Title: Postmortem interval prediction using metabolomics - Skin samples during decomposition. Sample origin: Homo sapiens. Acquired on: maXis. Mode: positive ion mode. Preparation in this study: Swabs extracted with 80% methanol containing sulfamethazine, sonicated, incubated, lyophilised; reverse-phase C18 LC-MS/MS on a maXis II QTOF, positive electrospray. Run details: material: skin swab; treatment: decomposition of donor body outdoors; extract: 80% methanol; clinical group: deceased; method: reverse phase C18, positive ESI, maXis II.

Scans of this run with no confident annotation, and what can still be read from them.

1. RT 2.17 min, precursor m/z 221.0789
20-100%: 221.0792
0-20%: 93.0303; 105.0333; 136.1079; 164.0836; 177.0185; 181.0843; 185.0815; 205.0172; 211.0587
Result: Best ion formula, uncertain: C10H14NaO4+. This ion alone may not settle the call.
Peaks:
m/z 93.0303 C4H6NaO+
m/z 105.0333 C7H5O+
m/z 185.0815 C9H13O4+ (loss of CHNa)
m/z 221.0792 C10H14NaO4+ precursor

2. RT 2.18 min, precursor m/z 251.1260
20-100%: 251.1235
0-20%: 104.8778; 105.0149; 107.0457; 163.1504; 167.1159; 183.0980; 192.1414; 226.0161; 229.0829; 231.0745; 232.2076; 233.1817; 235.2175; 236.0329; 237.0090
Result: Best ion formula, uncertain: C12H20NaO4+. This ion alone may not settle the call.

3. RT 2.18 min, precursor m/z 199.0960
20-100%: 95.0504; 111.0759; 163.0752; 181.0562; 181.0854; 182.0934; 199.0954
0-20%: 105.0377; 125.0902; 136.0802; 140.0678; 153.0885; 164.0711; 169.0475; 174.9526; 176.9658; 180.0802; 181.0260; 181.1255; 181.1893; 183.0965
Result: Best ion formula, uncertain: C10H15O4+.
Peaks:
m/z 95.0504 C6H7O+
m/z 163.0752 C10H11O2+ (loss of 2 H2O)
m/z 181.0854 C10H13O3+ (loss of H2O)
m/z 199.0954 C10H15O4+ precursor
Candidates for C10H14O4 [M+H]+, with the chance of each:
Cephalosporolide F, CC1CCC2(CC3OC(=O)CC3O2)O1: 4%
CCCC(O)=C1C(=O)CC(O)CC1=O: 4%
4-methyl-5-(5-oxooxolan-2-ylidene)pentanoic acid, CC(C=C1CCC(=O)O1)CCC(=O)O: 3%
other: 89%

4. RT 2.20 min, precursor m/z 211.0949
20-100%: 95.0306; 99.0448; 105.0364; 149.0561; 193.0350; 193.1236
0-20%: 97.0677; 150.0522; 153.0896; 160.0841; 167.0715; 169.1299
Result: Composition C11H15O4+; not identified further. This scan alone may not settle the call. Some main peaks are unassigned, so the spectrum may be mixed.

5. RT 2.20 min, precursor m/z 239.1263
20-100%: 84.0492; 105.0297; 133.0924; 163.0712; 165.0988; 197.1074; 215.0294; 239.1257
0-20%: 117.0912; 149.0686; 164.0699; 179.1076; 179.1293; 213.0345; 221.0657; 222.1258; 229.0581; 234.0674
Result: Composition C13H19O4+; not identified further. This scan alone may not settle the call. Some main peaks are unassigned, so the spectrum may be mixed.

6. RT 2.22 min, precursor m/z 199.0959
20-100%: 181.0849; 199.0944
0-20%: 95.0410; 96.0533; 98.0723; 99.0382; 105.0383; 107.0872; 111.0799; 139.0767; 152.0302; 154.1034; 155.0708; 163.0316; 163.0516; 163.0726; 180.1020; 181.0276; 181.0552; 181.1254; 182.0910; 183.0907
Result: Ion C10H15O4+, likely [M+H]+ of C10H14O4; structure open.
Peaks:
m/z 107.0872 C8H11+ (loss of C2H4O4)
m/z 111.0799 C7H11O+ (loss of C3H4O3)
m/z 139.0767 C8H11O2+ (loss of C2H4O2)
m/z 155.0708 C8H11O3+ (loss of C2H4O)
m/z 181.0849 C10H13O3+ (loss of H2O)
m/z 199.0944 C10H15O4+ precursor

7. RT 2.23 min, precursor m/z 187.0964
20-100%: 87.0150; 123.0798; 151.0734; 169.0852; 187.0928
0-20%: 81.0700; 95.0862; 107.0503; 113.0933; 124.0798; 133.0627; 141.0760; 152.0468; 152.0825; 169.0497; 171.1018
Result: Mass differences fit H2O to 169.0852, CH2O2 + H2O to 123.0798. By mass alone: 95.0862 C7H11+.

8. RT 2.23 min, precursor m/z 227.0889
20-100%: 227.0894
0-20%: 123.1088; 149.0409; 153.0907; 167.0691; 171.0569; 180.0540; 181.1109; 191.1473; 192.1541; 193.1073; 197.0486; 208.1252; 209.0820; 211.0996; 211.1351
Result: Composition C11H15O5+; not identified further. This scan alone may not settle the call.

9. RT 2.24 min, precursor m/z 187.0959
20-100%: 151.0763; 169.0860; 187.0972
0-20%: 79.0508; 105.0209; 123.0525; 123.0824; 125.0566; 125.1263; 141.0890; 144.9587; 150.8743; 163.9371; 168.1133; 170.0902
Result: Ion C9H15O4+, likely [M+H]+ of C9H14O4; structure open.
Peaks:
m/z 151.0763 C9H11O2+ (loss of 2 H2O)
m/z 169.0860 C9H13O3+ (loss of H2O)
m/z 187.0972 C9H15O4+ precursor

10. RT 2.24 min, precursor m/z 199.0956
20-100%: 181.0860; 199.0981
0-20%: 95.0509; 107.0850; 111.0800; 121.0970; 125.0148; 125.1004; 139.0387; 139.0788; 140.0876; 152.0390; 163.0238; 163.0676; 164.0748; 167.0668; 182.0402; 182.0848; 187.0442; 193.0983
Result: Best ion formula, uncertain: C10H15O4+.
Peaks:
m/z 95.0509 C6H7O+
m/z 111.0800 C7H11O+ (loss of C3H4O3)
m/z 181.0860 C10H13O3+ (loss of H2O)
m/z 199.0981 C10H15O4+ precursor

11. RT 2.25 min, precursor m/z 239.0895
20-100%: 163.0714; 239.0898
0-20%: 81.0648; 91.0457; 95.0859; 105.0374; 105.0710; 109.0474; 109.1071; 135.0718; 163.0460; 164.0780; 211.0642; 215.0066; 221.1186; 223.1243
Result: Best ion formula, uncertain: C12H15O5+. This scan alone may not settle the call.

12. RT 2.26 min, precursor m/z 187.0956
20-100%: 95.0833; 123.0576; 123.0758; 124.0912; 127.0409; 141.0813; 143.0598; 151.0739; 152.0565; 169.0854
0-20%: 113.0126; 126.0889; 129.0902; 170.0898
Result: Mass differences fit H2O to 169.0854, 2 H2O to 151.0739.

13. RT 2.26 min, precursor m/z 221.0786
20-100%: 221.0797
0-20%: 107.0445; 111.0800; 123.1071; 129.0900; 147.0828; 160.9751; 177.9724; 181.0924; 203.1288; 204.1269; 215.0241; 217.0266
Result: Composition C10H14NaO4+; not identified further. This ion alone may not settle the call.

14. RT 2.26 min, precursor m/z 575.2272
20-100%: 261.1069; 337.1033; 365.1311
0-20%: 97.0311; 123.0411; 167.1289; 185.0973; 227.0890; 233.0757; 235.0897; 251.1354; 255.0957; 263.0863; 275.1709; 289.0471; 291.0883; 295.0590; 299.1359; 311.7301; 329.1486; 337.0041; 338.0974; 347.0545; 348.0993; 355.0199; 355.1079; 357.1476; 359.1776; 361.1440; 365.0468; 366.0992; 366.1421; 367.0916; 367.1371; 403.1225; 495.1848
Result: Best ion formula, uncertain: C31H36NaO9+. This scan alone may not settle the call. Some main peaks are unassigned, so the spectrum may be mixed.

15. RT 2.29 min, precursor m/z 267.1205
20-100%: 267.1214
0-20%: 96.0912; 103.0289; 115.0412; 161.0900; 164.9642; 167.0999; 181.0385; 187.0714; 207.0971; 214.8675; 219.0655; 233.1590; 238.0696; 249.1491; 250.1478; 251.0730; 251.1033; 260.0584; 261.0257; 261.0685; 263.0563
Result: Best ion formula, uncertain: C14H19O5+. This scan alone may not settle the call.

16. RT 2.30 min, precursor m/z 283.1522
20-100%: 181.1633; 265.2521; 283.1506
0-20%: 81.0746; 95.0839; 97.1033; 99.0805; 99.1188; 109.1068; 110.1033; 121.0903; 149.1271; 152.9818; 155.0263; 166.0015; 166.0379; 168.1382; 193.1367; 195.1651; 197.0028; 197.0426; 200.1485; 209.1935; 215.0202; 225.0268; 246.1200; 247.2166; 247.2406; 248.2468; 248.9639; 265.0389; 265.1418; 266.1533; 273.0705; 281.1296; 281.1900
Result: Mass differences fit H2O to 265.1418. By mass alone: 149.1271 C6H17N2O2+.
